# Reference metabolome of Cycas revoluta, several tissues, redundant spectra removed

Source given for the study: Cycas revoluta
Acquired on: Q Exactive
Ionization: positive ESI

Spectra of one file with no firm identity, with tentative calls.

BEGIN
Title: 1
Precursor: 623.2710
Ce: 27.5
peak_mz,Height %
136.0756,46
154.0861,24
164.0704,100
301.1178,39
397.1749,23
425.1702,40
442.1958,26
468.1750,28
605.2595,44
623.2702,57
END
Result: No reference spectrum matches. Tentative formulas, best first: C32H39N4O9+ (score 0.25, explains 96%). Precursor loses H2O to 605.2595. Low-mass fragments fit 154.0861 C8H12NO2+, 136.0756 C8H10NO+. Often a marker: 136.0756 (tyrosine immonium); isomers are possible.

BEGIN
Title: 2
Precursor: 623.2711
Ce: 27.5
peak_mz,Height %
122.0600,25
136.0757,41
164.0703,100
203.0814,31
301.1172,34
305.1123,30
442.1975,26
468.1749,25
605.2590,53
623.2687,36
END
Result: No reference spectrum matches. No formula scored well. Low-mass fragments fit 136.0757 C8H10NO+, 122.0600 C7H8NO+. Often a marker: 136.0757 (tyrosine immonium); isomers are possible.

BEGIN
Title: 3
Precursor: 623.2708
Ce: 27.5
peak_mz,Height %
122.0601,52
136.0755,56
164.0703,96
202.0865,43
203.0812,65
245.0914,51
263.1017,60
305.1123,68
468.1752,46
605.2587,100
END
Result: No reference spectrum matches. No formula scored well. Low-mass fragments fit 136.0755 C8H10NO+, 122.0601 C7H8NO+. Often a marker: 136.0755 (tyrosine immonium); isomers are possible.

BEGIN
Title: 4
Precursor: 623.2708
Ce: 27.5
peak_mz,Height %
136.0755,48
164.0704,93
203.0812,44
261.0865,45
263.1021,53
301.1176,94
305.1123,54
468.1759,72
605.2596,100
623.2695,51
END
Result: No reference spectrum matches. Tentative formulas, best first: C32H39N4O9+ (score 0.25, explains 100%). Precursor loses H2O to 605.2596. Low-mass fragments fit 136.0755 C8H10NO+. Often a marker: 136.0755 (tyrosine immonium); isomers are possible.

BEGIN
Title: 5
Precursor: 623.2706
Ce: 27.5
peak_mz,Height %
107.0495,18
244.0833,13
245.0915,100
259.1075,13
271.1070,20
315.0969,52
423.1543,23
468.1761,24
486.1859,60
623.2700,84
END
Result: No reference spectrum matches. Tentative formulas, best first: C32H39N4O9+ (score 0.16, explains 92%). Low-mass fragments fit 107.0495 C7H7O+.

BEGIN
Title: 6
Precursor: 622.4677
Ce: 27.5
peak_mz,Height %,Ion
67.0549,48,C5H7+
81.0704,50,C6H9+
85.1016,42,C6H13+
91.0546,44,C7H7+
93.0702,41,C7H9+
165.1271,61,C11H17O+
275.2000,47,C18H27O2+
277.2156,46,C18H29O2+
293.2109,43,C18H29O3+
295.2262,100,C18H31O3+
END
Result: Ion C36H64NO7+, likely [M+NH4]+ of C36H60O7; structure open.

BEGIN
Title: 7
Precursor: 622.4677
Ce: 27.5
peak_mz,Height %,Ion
55.0551,87,C4H7+
67.0549,76,C5H7+
79.0548,86,C6H7+
81.0704,100,C6H9+
91.0547,59,C7H7+
93.0703,77,C7H9+
95.0495,88,C6H7O+
97.1016,55,C7H13+
105.0701,64,C8H9+
293.2103,54,C18H29O3+
END
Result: Ion C36H64NO7+, likely [M+NH4]+ of C36H60O7; structure open.

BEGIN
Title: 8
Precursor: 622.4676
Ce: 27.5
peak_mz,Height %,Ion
67.0549,27,C5H7+
81.0704,38,C6H9+
85.1017,38,C6H13+
91.0546,22,C7H7+
93.0703,24,C7H9+
95.0858,26,C7H11+
113.0963,31,C7H13O+
165.1271,52,C11H17O+
277.2157,44,C18H29O2+
295.2262,100,C18H31O3+
END
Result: Ion C36H64NO7+, likely [M+NH4]+ of C36H60O7; structure open.

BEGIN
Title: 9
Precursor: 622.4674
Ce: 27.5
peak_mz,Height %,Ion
55.0550,70,C4H7+
67.0549,72,C5H7+
79.0547,71,C6H7+
81.0703,100,C6H9+
91.0546,68,C7H7+
93.0702,73,C7H9+
105.0701,76,C8H9+
275.2002,71,C18H27O2+
277.2153,79,C18H29O2+
295.2259,97,C18H31O3+
END
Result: Ion C36H64NO7+, likely [M+NH4]+ of C36H60O7; structure open.

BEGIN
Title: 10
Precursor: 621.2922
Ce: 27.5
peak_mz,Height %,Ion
241.1327,10,
258.1351,4,
259.1436,100,C15H19N2O2+
285.1224,6,C16H17N2O3+
380.1960,9,C22H26N3O3+
382.2118,58,C22H28N3O3+
426.2014,25,C23H28N3O5+
456.2121,23,C24H30N3O6+
591.2811,6,C32H39N4O7+ (loss of CH2O)
621.2904,30,precursor
END
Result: Ion formula probably C33H41N4O8+.

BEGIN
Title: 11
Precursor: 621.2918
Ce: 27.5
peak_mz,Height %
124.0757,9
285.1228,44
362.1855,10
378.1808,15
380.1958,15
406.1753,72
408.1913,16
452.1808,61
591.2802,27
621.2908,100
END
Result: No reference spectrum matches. No formula scored well. Precursor loses CH2O to 591.2802. Low-mass fragments fit 124.0757 C7H10NO+.

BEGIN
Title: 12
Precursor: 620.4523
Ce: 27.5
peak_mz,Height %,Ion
55.0551,50,C4H7+
67.0549,48,C5H7+
79.0548,43,C6H7+
81.0704,44,C6H9+
83.0860,42,C6H11+
91.0547,44,C7H7+
93.0703,44,C7H9+
105.0702,50,C8H9+
275.1999,100,C18H27O2+
293.2107,59,C18H29O3+
END
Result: Ion formula probably C36H62NO7+.

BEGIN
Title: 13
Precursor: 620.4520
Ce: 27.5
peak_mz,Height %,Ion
55.0550,70,C4H7+
67.0549,71,C5H7+
79.0548,88,C6H7+
81.0704,100,C6H9+
91.0546,69,C7H7+
93.0702,68,C7H9+
95.0495,70,C6H7O+
105.0703,81,C8H9+
119.0855,64,C9H11+
291.1948,70,C18H27O3+
END
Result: Ion formula probably C36H62NO7+.

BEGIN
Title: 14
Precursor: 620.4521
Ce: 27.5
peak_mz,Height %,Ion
55.0551,67,C4H7+
67.0550,100,C5H7+
79.0547,73,C6H7+
81.0704,98,C6H9+
91.0546,85,C7H7+
93.0703,75,C7H9+
95.0495,75,C6H7O+
105.0702,90,C8H9+
275.2002,77,C18H27O2+
293.2108,82,C18H29O3+
END
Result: Ion formula probably C36H62NO7+.

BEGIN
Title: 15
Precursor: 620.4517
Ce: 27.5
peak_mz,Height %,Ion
55.0550,32,C4H7+
67.0550,35,C5H7+
79.0547,33,C6H7+
81.0704,39,C6H9+
93.0702,32,C7H9+
95.0495,63,C6H7O+
105.0701,29,C8H9+
107.0858,26,C8H11+
275.2002,56,C18H27O2+
293.2108,100,C18H29O3+
END
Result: Ion formula probably C36H62NO7+.

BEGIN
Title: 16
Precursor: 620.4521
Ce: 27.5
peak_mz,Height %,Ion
55.0551,65,C4H7+
67.0549,52,C5H7+
79.0548,52,C6H7+
81.0704,55,C6H9+
83.0860,51,C6H11+
93.0703,54,C7H9+
95.0495,94,C6H7O+
105.0702,52,C8H9+
275.2001,100,C18H27O2+
293.2107,99,C18H29O3+
END
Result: Ion formula probably C36H62NO7+.

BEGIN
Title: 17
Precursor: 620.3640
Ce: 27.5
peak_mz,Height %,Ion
67.0549,52,C5H7+
69.0342,82,C4H5O+
79.0547,37,C6H7+
81.0704,62,C6H9+
85.0289,100,C4H5O2+
91.0546,38,C7H7+
93.0702,52,C7H9+
95.0859,36,C7H11+
97.0288,37,C5H5O2+
127.0390,55,C6H7O3+
END
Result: Tentatively CCC=CCC=CCC=CCCCCCCCC(=O)OCC1OC(CO)(OC2OC(CO)C(O)C(O)C2O)C(O)C1O or a related isomer (C30H50O12, [M+NH4]+).
Candidates for C30H50O12 [M+NH4]+, with the chance of each: CCC=CCC=CCC=CCCCCCCCC(=O)OCC1OC(CO)(OC2OC(CO)C(O)C(O)C2O)C(O)C1O (0.07); CCC=CCC=CCC=CCCCCCCCC(=O)OCC1OC(OC2(CO)OC(CO)C(O)C2O)C(O)C(O)C1O (0.07); CCC=CCC=CCC=CCCCCCCCC(=O)OCC1(OC2OC(CO)C(O)C(O)C2O)OC(CO)C(O)C1O (0.07); none of these (0.79)

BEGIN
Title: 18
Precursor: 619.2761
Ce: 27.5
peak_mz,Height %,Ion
225.1015,7,C14H13N2O+
226.1096,7,
241.1333,8,C15H17N2O+
285.1228,100,C16H17N2O3+
378.1806,10,C22H24N3O3+
406.1754,41,C23H24N3O4+
408.1912,33,C23H26N3O4+
452.1807,40,C24H26N3O6+
482.1910,21,C25H28N3O7+
619.2753,53,precursor
END
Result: Ion C33H39N4O8+, likely [M+H]+ of C33H38N4O8; structure open.

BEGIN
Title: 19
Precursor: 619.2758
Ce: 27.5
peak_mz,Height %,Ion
225.1019,9,C14H13N2O+
226.1097,7,
241.1330,8,C15H17N2O+
285.1227,100,C16H17N2O3+
378.1809,9,C22H24N3O3+
406.1753,43,C23H24N3O4+
408.1912,29,C23H26N3O4+
452.1807,39,C24H26N3O6+
482.1912,19,C25H28N3O7+
619.2751,52,precursor
END
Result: Ion C33H39N4O8+, likely [M+H]+ of C33H38N4O8; structure open.

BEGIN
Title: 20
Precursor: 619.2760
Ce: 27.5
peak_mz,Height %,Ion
164.0703,6,C9H10NO2+
241.1329,12,C15H17N2O+
259.1436,100,C15H19N2O2+
285.1223,9,
380.1962,10,C22H26N3O3+
382.2117,51,C22H28N3O3+
426.2012,24,C23H28N3O5+
456.2119,17,C24H30N3O6+
589.2645,5,C32H37N4O7+ (loss of CH2O)
619.2754,30,precursor
END
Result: Ion formula probably C33H39N4O8+.

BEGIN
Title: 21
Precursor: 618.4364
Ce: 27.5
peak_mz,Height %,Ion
55.0551,48,C4H7+
67.0550,61,C5H7+
79.0548,58,C6H7+
81.0704,100,C6H9+
91.0547,48,C7H7+
93.0703,67,C7H9+
105.0701,54,C8H9+
119.0856,46,C9H11+
275.2011,44,C18H27O2+
291.1949,94,C18H27O3+
END
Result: Ion C36H60NO7+, likely [M+NH4]+ of C36H56O7; structure open.

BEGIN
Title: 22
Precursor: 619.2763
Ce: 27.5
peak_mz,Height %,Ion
164.0702,5,C9H10NO2+
200.1303,5,
241.1330,11,C15H17N2O+
259.1435,100,C15H19N2O2+
285.1227,5,C16H17N2O3+
380.1958,8,C22H26N3O3+
382.2116,52,C22H28N3O3+
426.2014,22,C23H28N3O5+
456.2118,25,C24H30N3O6+
619.2748,22,precursor
END
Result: Ion formula probably C33H39N4O8+.

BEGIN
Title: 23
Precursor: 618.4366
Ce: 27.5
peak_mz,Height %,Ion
55.0551,62,C4H7+
67.0549,54,C5H7+
79.0548,50,C6H7+
81.0704,52,C6H9+
93.0702,54,C7H9+
95.0495,66,C6H7O+
105.0701,57,C8H9+
275.2000,72,C18H27O2+
291.1949,100,C18H27O3+
293.2107,59,C18H29O3+
END
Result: Ion C36H60NO7+, likely [M+NH4]+ of C36H56O7; structure open.

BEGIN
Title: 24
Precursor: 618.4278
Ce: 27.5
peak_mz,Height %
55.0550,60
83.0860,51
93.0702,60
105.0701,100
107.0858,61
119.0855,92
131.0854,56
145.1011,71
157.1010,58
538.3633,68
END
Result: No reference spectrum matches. No formula scored well. Low-mass fragments fit 157.1010 C12H13+, 145.1011 C11H13+, 131.0854 C10H11+, 119.0855 C9H11+, 107.0858 C8H11+, 105.0701 C8H9+, 93.0702 C7H9+, 83.0860 C6H11+.

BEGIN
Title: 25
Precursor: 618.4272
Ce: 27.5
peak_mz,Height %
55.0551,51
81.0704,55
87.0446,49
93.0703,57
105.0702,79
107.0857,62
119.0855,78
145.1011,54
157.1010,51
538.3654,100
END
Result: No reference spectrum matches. Tentative formulas, best first: C36H61NO5P+ (score 0.13, explains 95%). Low-mass fragments fit 157.1010 C12H13+, 145.1011 C11H13+, 119.0855 C9H11+, 107.0857 C8H11+, 105.0702 C8H9+, 93.0703 C7H9+, 87.0446 C4H7O2+, 81.0704 C6H9+.

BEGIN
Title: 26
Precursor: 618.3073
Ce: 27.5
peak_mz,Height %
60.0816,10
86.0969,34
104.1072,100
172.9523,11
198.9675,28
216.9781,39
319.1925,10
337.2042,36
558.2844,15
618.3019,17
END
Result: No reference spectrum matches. No formula scored well. Low-mass fragments fit 104.1072 C5H14NO+, 86.0969 C5H12N+. Often a marker: 104.1072 (choline); isomers are possible.

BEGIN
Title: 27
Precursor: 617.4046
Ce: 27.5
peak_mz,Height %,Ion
103.0546,27,C8H7+
131.0491,63,C9H7O+
137.0596,47,C8H9O2+
143.0855,26,C11H11+
163.0752,94,C10H11O2+
171.0802,21,C12H11O+
175.0752,36,C11H11O2+
177.0909,100,C11H13O2+
203.1066,14,C13H15O2+
221.1170,17,C13H17O3+
END
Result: Ion formula probably C36H57O8+.

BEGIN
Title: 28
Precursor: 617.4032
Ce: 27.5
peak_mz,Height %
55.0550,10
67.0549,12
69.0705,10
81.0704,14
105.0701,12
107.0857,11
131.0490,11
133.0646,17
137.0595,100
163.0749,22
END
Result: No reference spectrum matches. Tentative formulas, best first: C36H57O8+ (score 0.35, explains 96%). Low-mass fragments fit 107.0857 C8H11+, 105.0701 C8H9+, 81.0704 C6H9+, 69.0705 C5H9+, 67.0549 C5H7+.

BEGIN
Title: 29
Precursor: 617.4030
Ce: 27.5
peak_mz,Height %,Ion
103.0544,8,C8H7+
117.0698,2,
131.0490,19,C9H7O+
137.0595,16,C8H9O2+
151.0752,5,C9H11O2+
162.0674,2,
163.0751,27,C10H11O2+
175.0751,3,
177.0907,100,C11H13O2+
221.1170,11,C13H17O3+
END
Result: Ion formula probably C36H57O8+.

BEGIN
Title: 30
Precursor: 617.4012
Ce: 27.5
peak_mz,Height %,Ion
55.0549,9,C4H7+
67.0549,13,C5H7+
79.0547,12,C6H7+
81.0703,17,C6H9+
93.0699,15,C7H9+
95.0858,10,C7H11+
105.0701,14,C8H9+
107.0858,9,C8H11+
283.1516,17,C13H24NaO5+
617.4007,100,precursor
END
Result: Ion C34H58NaO8+, likely [M+Na]+ of C34H58O8; structure open.

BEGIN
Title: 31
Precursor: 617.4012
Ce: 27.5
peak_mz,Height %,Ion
55.0549,9,C4H7+
67.0549,13,C5H7+
79.0547,12,C6H7+
81.0703,17,C6H9+
93.0699,15,C7H9+
95.0858,10,C7H11+
105.0701,14,C8H9+
107.0858,9,C8H11+
283.1516,17,C13H24NaO5+
617.4007,100,precursor
END
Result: Ion C34H58NaO8+, likely [M+Na]+ of C34H58O8; structure open.

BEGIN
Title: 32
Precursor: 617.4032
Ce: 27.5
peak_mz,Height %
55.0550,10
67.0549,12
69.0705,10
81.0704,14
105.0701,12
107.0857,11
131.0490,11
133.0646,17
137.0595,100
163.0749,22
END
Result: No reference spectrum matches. Tentative formulas, best first: C36H57O8+ (score 0.35, explains 96%). Low-mass fragments fit 107.0857 C8H11+, 105.0701 C8H9+, 81.0704 C6H9+, 69.0705 C5H9+, 67.0549 C5H7+.

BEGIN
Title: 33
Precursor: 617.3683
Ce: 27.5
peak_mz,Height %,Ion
69.0706,23,C5H9+
81.0705,22,C6H9+
97.0652,69,C6H9O+
133.0285,23,C8H5O2+
161.0231,22,C9H5O3+
163.0388,21,C9H7O3+
193.0494,67,C10H9O4+
203.0338,21,C11H7O4+
245.0806,30,C14H13O4+
289.1068,100,C16H17O5+
END
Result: Ion formula probably C35H53O9+.

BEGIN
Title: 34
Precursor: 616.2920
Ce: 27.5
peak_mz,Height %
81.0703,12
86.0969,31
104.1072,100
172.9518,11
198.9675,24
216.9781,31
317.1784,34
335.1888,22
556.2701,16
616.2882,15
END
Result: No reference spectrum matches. No formula scored well. Precursor loses C2H4O2 to 556.2701. Low-mass fragments fit 104.1072 C5H14NO+, 86.0969 C5H12N+, 81.0703 C6H9+. Often a marker: 104.1072 (choline); isomers are possible.
